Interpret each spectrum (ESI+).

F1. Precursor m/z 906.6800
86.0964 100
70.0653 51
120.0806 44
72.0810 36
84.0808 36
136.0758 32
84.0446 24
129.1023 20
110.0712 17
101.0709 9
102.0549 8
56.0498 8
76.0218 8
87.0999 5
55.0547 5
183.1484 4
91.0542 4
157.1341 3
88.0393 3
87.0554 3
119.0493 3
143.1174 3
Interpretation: Fragments with one fitting formula: 136.0758 C8H10NO+, 129.1023 C6H13N2O+, 120.0806 C8H10N+, 110.0712 C5H8N3+, 102.0549 C4H8NO2+, 101.0709 C4H9N2O+, 86.0964 C5H12N+, 84.0808 C5H10N+, 84.0446 C4H6NO+, 72.0810 C4H10N+, 70.0653 C4H8N+, 56.0498 C3H6N+. Possible markers: 136.0758 (tyrosine immonium), 120.0806 (phenylalanine immonium), 110.0712 (histidine immonium). Eluted at 5.9 min.

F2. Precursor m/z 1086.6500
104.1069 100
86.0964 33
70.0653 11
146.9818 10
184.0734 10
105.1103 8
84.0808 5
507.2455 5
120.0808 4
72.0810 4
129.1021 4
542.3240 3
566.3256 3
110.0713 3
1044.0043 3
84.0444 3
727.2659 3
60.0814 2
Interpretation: Fragments with one fitting formula: 104.1069 C5H14NO+, 86.0964 C5H12N+, 70.0653 C4H8N+. Possible markers: 104.1069 (choline). Eluted at 6.0 min.

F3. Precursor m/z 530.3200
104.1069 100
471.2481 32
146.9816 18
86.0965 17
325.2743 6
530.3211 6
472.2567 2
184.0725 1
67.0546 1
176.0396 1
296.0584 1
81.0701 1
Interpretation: A weak lead: LPC 17:1, C25H50NO7P, [M+Na]+. (p = 0.66). Eluted at 6.0 min.
Fragment ions: 530.3211 = C25H50NNaO7P+ (precursor) | 471.2481 = C22H41NaO7P+ loss of C3H9N | 325.2743 = C20H37O3+ | 146.9816 = C2H5NaO4P+ | 104.1069 = C5H14NO+ | 86.0965 = C5H12N+

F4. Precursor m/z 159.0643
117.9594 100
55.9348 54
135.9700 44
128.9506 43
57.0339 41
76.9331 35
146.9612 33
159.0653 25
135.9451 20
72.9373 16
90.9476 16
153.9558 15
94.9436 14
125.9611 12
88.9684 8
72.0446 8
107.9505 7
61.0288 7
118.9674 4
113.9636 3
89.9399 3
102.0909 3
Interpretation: Likely formula C7H10O4 ([M+H]+, ion C7H11O4+). Some main peaks are unassigned, so the spectrum may be mixed. Eluted at 6.0 min.

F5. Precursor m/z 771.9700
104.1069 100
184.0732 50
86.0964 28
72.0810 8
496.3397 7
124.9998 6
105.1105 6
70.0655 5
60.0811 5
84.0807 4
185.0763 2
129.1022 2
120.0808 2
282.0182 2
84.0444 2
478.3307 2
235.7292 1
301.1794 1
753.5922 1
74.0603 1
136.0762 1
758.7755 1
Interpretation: Fragments with one fitting formula: 104.1069 C5H14NO+, 86.0964 C5H12N+, 72.0810 C4H10N+, 70.0655 C4H8N+, 60.0811 C3H10N+. Possible markers: 104.1069 (choline). Eluted at 6.2 min.

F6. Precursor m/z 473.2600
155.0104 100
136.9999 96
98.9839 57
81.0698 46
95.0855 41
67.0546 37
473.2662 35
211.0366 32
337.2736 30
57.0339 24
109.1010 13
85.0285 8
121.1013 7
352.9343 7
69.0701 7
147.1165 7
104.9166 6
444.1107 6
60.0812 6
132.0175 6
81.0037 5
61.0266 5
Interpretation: Fragments with one fitting formula: 147.1165 C11H15+, 121.1013 C9H13+, 109.1010 C8H13+, 95.0855 C7H11+, 85.0285 C4H5O2+, 81.0698 C6H9+, 69.0701 C5H9+, 67.0546 C5H7+, 60.0812 C3H10N+, 57.0339 C3H5O+. Eluted at 6.2 min.

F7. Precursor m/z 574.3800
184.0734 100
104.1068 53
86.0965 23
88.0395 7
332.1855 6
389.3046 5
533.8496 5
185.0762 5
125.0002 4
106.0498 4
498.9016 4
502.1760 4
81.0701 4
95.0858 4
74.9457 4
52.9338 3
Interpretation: Fragments with one fitting formula: 104.1068 C5H14NO+, 88.0395 C3H6NO2+, 86.0965 C5H12N+. Possible markers: 104.1068 (choline). Eluted at 6.6 min.

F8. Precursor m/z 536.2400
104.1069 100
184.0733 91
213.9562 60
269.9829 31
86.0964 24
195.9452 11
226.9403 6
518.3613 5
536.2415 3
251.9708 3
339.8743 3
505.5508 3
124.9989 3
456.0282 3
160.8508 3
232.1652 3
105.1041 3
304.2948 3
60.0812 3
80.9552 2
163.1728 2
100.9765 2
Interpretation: Fragments with one fitting formula: 104.1069 C5H14NO+, 86.0964 C5H12N+. Possible markers: 104.1069 (choline). Eluted at 6.7 min.

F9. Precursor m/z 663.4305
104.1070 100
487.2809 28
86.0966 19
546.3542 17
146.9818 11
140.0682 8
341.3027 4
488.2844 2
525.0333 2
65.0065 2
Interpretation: Best ion formula, uncertain: C31H65N2NaO9P+. Another ion of the same compound would help confirm this. (p = 0.70). Eluted at 6.7 min.
Fragment ions: 487.2809 = C23H45NaO7P+ | 146.9818 = C2H5NaO4P+ | 140.0682 = C5H11NNaO2+ | 104.1070 = C5H14NO+ | 86.0966 = C5H12N+

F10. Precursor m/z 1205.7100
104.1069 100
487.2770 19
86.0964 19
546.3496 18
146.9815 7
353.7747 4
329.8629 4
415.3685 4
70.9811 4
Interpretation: Fragments with one fitting formula: 104.1069 C5H14NO+, 86.0964 C5H12N+. Possible markers: 104.1069 (choline), 86.0964 (leucine or isoleucine immonium). Eluted at 6.8 min.

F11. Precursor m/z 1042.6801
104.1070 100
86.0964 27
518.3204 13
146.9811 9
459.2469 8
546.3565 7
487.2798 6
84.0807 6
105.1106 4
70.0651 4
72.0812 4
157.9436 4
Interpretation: Fragments with one fitting formula: 104.1070 C5H14NO+, 86.0964 C5H12N+, 84.0807 C5H10N+. Possible markers: 104.1070 (choline), 86.0964 (leucine or isoleucine immonium). Eluted at 6.8 min.

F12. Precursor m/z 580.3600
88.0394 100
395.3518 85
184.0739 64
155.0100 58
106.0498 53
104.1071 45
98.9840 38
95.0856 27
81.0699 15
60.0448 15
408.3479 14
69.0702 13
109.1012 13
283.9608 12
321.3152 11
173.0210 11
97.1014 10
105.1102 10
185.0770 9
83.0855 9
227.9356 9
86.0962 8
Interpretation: A weak lead: LPS 22:1, C28H54NO9P, [M+H]+. (p = 0.55). Eluted at 7.6 min.
Fragment ions: 408.3479 = C25H46NO3+ | 395.3518 = C25H47O3+ | 321.3152 = C22H41O+ | 184.0739 = C5H15NO4P+ | 173.0210 = C3H10O6P+ | 155.0100 = C3H8O5P+ | 109.1012 = C8H13+ | 106.0498 = C3H8NO3+ | 104.1071 = C5H14NO+ | 98.9840 = H4O4P+ | 97.1014 = C7H13+ | 95.0856 = C7H11+ | 88.0394 = C3H6NO2+ | 86.0962 = C5H12N+ | 83.0855 = C6H11+ | 81.0699 = C6H9+ | 69.0702 = C5H9+ | 60.0448 = C2H6NO+

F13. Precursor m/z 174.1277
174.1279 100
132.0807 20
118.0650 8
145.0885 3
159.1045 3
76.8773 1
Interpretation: Tentatively 2,2,4-Trimethyl-1,2-dihydroquinoline, CC1=CC(C)(C)Nc2ccccc21 or a related isomer (C12H15N, [M+H]+). (p = 0.55). Eluted at 10.2 min.
Chance of each structure for C12H15N [M+H]+: 0.33 2,2,4-Trimethyl-1,2-dihydroquinoline, CC1=CC(C)(C)Nc2ccccc21 | 0.67 other
Fragment ions: 174.1279 = C12H16N+ (precursor) | 159.1045 = C11H13N+• | 145.0885 = C10H11N+• | 132.0807 = C9H10N+ loss of C3H6 | 118.0650 = C8H8N+ loss of C4H8

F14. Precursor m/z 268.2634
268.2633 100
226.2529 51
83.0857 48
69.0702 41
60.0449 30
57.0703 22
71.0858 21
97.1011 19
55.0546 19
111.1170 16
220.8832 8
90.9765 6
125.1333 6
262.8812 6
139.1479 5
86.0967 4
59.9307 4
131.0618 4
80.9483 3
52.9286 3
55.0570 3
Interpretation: Likely formula C17H33NO ([M+H]+, ion C17H34NO+). (p = 0.77). Eluted at 11.8 min.
Chance of each structure for C17H33NO [M+H]+: 0.26 N-[(E)-pentadec-2-enyl]acetamide, CCCCCCCCCCCCC=CCNC(C)=O | 0.74 other
Fragment ions: 268.2633 = C17H34NO+ (precursor) | 226.2529 = C15H32N+ loss of C2H2O | 139.1479 = C10H19+ | 125.1333 = C9H17+ | 111.1170 = C8H15+ | 97.1011 = C7H13+ | 86.0967 = C5H12N+ | 83.0857 = C6H11+ | 71.0858 = C5H11+ | 69.0702 = C5H9+ | 60.0449 = C2H6NO+ | 57.0703 = C4H9+ | 55.0546 = C4H7+

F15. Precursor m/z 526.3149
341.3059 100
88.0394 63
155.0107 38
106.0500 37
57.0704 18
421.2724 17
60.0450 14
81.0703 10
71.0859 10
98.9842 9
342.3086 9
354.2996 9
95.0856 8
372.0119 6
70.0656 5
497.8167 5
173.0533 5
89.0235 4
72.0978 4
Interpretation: A weak lead: LPS 18:0, C24H48NO9P, [M+H]+. (p = 0.68). Eluted at 11.9 min.
Fragment ions: 421.2724 = C21H42O6P+ | 354.2996 = C21H40NO3+ | 341.3059 = C21H41O3+ | 155.0107 = C3H8O5P+ | 106.0500 = C3H8NO3+ | 98.9842 = H4O4P+ | 95.0856 = C7H11+ | 89.0235 = C3H5O3+ | 88.0394 = C3H6NO2+ | 81.0703 = C6H9+ | 71.0859 = C5H11+ | 70.0656 = C4H8N+ | 60.0450 = C2H6NO+ | 57.0704 = C4H9+

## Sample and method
Sample origin: Mus musculus
Instrument: Q Exactive
Preparation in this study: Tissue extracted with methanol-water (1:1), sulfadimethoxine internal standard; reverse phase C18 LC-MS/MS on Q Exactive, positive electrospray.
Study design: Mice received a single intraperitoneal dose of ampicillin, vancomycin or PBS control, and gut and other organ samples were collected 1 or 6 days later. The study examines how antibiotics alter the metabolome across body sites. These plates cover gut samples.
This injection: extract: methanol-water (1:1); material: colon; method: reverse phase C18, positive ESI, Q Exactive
Title: ABX 3D Mouse Plates 1-16
Keywords: 3DMouse
Repository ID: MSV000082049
